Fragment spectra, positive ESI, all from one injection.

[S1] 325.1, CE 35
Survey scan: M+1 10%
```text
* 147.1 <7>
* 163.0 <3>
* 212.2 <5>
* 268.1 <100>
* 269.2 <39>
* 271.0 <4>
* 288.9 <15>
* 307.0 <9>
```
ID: Tentative composition C12H21O10+. This spectrum alone may not be enough to confirm it. RT 6.7 min.

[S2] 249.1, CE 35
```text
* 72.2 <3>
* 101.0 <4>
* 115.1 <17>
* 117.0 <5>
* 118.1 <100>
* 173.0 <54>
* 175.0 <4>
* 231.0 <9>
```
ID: Tentative composition C10H21N2O3S+. This spectrum alone may not be enough to confirm it. The spectrum may be mixed. RT 7.1 min.
Ranked candidates for C10H20N2O3S [M+H]+: 29% met-val, CSCCC(N)C(=O)NC(C(=O)O)C(C)C; 71% not listed

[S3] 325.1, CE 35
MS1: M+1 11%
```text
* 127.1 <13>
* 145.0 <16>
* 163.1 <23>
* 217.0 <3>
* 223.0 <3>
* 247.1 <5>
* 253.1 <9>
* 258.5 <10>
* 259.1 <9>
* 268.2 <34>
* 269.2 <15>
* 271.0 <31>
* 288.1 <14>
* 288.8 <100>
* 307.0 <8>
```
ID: Tentative composition C12H21O10+. This spectrum alone may not be enough to confirm it. RT 6.5 min.

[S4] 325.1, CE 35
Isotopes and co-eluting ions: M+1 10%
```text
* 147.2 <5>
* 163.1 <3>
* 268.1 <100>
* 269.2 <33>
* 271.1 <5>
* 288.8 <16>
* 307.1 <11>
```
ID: Tentative composition C12H21O10+. This spectrum alone may not be enough to confirm it. RT 6.8 min.

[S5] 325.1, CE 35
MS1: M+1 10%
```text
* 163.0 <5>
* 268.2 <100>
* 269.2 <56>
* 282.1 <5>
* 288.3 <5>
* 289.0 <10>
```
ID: Tentative composition C12H21O10+. This spectrum alone may not be enough to confirm it. RT 6.6 min.

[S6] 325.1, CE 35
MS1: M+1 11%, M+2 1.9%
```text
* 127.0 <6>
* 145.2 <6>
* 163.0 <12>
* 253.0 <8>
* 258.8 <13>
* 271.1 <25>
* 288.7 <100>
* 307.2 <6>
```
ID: Tentative composition C12H21O10+. This spectrum alone may not be enough to confirm it. RT 6.3 min.

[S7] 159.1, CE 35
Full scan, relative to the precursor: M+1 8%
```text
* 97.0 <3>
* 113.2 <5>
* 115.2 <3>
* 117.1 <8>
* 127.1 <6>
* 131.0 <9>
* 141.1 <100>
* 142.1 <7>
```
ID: Tentative composition C7H15N2O2+. This spectrum alone may not be enough to confirm it. RT 7.1 min.

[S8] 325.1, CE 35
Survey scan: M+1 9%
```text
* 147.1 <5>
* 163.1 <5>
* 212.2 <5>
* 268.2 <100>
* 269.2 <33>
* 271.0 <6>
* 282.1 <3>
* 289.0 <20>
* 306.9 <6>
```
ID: Tentative composition C12H21O10+. This spectrum alone may not be enough to confirm it. RT 6.7 min.

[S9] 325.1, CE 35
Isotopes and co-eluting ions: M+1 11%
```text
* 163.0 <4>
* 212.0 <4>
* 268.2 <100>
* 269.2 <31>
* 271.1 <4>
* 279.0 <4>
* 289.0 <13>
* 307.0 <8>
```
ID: Tentative composition C12H21O10+. This spectrum alone may not be enough to confirm it. RT 6.8 min.

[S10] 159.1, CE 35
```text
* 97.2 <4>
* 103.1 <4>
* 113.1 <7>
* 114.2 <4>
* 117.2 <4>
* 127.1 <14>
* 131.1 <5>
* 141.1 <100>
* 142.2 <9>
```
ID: Tentative composition C7H15N2O2+. This spectrum alone may not be enough to confirm it. RT 6.9 min.
Ranked candidates for C7H14N2O2 [M+H]+: 10% CC(=N)NC(C(=O)O)C(C)C (in silico); 90% not listed

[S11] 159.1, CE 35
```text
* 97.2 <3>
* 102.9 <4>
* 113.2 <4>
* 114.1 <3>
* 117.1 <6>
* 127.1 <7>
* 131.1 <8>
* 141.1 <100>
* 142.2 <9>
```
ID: Tentative composition C7H15N2O2+. This spectrum alone may not be enough to confirm it. RT 7.0 min.

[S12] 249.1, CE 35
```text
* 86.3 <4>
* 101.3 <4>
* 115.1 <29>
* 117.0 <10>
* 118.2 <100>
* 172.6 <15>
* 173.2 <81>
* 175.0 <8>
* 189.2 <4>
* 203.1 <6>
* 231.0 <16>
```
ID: Tentative composition C13H17N2O3+. This spectrum alone may not be enough to confirm it. RT 7.1 min.

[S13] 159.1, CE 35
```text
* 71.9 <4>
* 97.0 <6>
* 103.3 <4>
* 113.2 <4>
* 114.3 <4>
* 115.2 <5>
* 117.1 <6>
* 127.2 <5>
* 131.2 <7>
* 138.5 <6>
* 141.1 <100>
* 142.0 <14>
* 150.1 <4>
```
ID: Tentative composition C7H15N2O2+. This spectrum alone may not be enough to confirm it. RT 7.1 min.

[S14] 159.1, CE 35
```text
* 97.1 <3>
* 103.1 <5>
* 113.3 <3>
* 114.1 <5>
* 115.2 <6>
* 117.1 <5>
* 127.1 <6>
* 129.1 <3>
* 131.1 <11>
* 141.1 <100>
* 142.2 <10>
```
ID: Tentative composition C7H15N2O2+. This spectrum alone may not be enough to confirm it. RT 7.1 min.

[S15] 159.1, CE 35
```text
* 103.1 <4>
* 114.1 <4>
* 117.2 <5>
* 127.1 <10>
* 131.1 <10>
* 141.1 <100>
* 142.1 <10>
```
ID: Tentative composition C7H15N2O2+. This spectrum alone may not be enough to confirm it. RT 7.0 min.
